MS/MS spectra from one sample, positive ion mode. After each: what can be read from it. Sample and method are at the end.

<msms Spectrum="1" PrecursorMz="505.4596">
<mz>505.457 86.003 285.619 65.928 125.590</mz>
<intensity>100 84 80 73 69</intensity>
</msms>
Best ion formula, uncertain: C31H62NaO3+. This ion alone may not settle the call. Some main peaks are unassigned, so the spectrum may be mixed. RT = 14.1 min CE 30.

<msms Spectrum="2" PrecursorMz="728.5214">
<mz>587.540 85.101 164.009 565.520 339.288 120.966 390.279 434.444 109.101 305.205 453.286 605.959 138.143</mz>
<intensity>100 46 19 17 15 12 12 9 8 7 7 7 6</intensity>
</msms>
Likely the lipid PE 33:0 (C38H76NO8P, [M+Na]+). This ion alone may not settle the call. Estimated probability 0.89. The spectrum may be mixed. RT = 14.6 min CE 30.
Fragment ions: 85.101: C6H13+; 109.101: C8H13+; 164.009: C2H8NNaO4P+; 339.288: C21H39O3+; 390.279: C27H36NO+

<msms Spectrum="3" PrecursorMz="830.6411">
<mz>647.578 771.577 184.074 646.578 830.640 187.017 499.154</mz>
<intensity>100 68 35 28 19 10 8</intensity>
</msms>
Best ion formula, uncertain: C44H91N2NaO8P+. The selected precursor is its M+1 isotope peak. RT = 14.6 min CE 30.

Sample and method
Organism: Caenorhabditis elegans
Mass spectrometer: Thermo Orbitrap ID-X Tribrid
Study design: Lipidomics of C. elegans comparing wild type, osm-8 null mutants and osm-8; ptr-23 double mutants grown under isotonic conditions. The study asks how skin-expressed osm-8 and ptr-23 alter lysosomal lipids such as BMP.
Medium: NGM plates with OP50, 51 mM NaCl
Time: day 1 adult
Material: whole worms (day 1 adults)
Genotype: wild type
Method: positive mode lipidomics, C18
Study: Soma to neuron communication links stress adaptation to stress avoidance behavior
